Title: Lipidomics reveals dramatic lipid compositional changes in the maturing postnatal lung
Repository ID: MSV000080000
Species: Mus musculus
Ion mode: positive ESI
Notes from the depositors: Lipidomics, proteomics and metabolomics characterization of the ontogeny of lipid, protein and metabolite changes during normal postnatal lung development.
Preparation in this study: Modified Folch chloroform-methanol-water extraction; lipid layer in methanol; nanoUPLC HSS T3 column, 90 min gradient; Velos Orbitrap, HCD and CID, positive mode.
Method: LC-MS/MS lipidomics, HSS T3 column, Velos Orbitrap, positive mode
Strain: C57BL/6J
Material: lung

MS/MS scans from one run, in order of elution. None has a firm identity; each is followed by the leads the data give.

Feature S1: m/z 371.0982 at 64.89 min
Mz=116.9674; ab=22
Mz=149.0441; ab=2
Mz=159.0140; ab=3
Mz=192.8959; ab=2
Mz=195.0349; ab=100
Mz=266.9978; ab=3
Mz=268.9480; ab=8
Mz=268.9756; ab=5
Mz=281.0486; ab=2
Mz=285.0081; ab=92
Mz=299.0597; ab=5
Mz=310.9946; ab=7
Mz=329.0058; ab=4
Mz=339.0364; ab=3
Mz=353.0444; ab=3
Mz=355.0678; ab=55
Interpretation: Likely siloxane background ion.

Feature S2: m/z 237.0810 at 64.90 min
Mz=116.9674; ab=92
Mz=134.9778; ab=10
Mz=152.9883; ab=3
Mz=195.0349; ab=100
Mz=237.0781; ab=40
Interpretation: Reads as calcium adduct ion (CaC8H21O3S+).

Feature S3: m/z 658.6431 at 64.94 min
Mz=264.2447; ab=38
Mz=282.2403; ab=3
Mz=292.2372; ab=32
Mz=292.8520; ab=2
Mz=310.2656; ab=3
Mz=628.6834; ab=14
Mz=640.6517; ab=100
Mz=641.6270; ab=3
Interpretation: Composition C44H84NO2+; not identified further. A better scan would help confirm this. Much of the strong signal is not assigned to this ion.

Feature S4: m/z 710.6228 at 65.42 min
Mz=411.3334; ab=9
Mz=439.3814; ab=53
Mz=465.3994; ab=9
Mz=467.4207; ab=5
Mz=493.4222; ab=100; ion=C31H57O4+
Mz=494.2979; ab=2
Mz=521.4570; ab=15
Mz=693.6125; ab=11
Interpretation: Likely formula C43H80O6 ([M+NH4]+, ion C43H84NO6+). Likely class: Glycerolipids. A better scan would help confirm this.

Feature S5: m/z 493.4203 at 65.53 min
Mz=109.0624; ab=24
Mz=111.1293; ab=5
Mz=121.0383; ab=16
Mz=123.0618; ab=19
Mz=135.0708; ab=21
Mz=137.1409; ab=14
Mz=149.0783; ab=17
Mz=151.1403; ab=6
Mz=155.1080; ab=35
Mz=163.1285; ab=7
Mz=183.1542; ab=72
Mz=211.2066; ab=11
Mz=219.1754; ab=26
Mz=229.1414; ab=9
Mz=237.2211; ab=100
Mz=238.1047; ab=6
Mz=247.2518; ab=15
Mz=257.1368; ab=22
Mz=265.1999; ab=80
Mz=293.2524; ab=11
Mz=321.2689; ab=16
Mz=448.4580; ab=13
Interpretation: Composition C31H57O4+; not identified further. A better scan would help confirm this.

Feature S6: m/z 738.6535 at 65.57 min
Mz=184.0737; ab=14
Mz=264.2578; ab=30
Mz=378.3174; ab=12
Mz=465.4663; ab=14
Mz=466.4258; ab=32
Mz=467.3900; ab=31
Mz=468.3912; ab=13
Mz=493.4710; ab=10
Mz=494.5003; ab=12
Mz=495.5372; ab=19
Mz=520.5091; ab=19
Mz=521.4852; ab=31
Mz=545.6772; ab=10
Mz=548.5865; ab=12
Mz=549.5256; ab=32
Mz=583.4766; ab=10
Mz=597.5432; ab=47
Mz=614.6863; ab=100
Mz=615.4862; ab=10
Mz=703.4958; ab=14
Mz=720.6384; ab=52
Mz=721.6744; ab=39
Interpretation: Best ion formula, uncertain: C45H88NO6+.

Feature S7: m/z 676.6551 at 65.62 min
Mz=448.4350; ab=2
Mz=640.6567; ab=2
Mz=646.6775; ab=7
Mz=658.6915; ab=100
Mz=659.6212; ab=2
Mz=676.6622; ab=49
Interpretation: Best ion formula, uncertain: C44H86NO3+. A better scan would help confirm this. Much of the strong signal is not assigned to this ion.

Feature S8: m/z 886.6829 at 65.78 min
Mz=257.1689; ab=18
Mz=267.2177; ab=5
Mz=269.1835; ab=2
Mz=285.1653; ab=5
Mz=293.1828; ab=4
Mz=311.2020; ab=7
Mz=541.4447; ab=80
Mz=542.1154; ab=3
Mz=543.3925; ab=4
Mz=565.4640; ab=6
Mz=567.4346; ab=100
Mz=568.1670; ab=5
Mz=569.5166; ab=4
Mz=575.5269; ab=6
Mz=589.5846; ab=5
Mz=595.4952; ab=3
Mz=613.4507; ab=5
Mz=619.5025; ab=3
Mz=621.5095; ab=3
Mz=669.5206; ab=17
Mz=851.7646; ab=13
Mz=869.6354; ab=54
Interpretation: Best ion formula, uncertain: C57H92NO6+. Much of the strong signal is not assigned to this ion.

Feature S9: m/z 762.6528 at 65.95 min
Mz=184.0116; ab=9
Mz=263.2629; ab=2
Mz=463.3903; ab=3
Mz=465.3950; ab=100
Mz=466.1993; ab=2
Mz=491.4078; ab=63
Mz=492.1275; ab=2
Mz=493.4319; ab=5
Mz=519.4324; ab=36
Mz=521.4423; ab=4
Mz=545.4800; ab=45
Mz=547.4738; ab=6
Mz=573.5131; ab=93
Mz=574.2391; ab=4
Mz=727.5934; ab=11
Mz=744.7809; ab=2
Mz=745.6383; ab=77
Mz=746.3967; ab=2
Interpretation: Best ion formula, uncertain: C47H88NO6+.

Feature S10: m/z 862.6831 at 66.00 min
Mz=257.1773; ab=2
Mz=293.2078; ab=4
Mz=311.1937; ab=5
Mz=517.4463; ab=100; ion=C33H59NO3+•
Mz=518.4372; ab=2
Mz=519.4697; ab=6
Mz=539.4489; ab=2
Mz=541.4683; ab=7
Mz=543.4668; ab=15
Mz=563.4843; ab=2
Mz=565.4767; ab=5; ion=C35H65O5+
Mz=567.4523; ab=12
Mz=569.5460; ab=3
Mz=589.6174; ab=2
Mz=595.4763; ab=3
Mz=621.5712; ab=4
Mz=645.4814; ab=13; ion=C43H65O4+
Mz=647.5210; ab=3
Mz=673.5817; ab=2
Mz=827.7363; ab=4
Mz=845.6719; ab=45
Interpretation: Best ion formula, uncertain: C55H92NO6+. A better scan would help confirm this.

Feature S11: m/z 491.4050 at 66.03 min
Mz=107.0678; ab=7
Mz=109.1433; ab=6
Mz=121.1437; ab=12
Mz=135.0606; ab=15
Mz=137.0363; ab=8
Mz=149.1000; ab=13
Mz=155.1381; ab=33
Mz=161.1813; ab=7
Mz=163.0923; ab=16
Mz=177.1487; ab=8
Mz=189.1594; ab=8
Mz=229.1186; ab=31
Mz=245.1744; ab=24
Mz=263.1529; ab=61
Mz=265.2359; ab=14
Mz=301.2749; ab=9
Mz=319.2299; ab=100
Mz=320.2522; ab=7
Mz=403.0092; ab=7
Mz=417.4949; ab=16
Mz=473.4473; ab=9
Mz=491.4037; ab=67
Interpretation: Composition C31H55O4+; not identified further. A better scan would help confirm this. Much of the strong signal is not assigned to this ion.

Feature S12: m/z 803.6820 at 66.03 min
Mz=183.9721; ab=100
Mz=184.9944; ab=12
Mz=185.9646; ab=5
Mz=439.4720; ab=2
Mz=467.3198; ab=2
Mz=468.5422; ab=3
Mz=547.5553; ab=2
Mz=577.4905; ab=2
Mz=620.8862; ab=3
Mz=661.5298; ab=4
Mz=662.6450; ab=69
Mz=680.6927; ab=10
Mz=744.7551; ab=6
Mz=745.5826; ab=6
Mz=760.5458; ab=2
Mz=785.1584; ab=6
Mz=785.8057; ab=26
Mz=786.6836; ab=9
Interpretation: Best ion formula, uncertain: C49H91N2O6+. This ion alone may not settle the call. Much of the strong signal is not assigned to this ion.

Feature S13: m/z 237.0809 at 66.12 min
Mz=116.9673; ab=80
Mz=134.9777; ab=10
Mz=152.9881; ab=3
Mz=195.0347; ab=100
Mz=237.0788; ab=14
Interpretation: Reads as calcium adduct ion (CaC8H21O3S+).

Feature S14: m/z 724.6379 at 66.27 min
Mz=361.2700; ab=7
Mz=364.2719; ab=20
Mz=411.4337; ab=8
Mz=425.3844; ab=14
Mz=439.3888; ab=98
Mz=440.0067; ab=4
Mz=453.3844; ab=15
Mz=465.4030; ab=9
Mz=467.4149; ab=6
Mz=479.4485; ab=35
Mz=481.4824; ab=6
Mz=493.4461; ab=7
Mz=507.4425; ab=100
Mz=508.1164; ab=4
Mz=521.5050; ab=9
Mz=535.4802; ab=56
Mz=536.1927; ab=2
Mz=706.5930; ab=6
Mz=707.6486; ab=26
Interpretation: Best ion formula, uncertain: C44H86NO6+.

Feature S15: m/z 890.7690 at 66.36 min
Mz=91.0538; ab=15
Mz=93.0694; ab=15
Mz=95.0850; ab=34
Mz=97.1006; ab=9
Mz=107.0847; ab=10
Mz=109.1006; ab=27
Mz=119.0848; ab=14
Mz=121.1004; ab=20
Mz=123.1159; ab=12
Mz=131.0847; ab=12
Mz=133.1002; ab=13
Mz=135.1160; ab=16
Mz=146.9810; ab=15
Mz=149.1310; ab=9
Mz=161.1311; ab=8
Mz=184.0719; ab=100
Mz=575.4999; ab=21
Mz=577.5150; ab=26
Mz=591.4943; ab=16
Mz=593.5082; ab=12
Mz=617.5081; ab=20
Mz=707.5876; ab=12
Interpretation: By mass alone: 161.1311 C12H17+, 149.1310 C11H17+, 135.1160 C10H15+, 133.1002 C10H13+, 131.0847 C10H11+, 123.1159 C9H15+, 121.1004 C9H13+, 119.0848 C9H11+, 109.1006 C8H13+, 107.0847 C8H11+, 97.1006 C7H13+, 95.0850 C7H11+, 93.0694 C7H9+, 91.0538 C7H7+. Often a marker: 91.0538 (benzyl or tropylium); isomers are possible. No formula scored well. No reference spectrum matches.
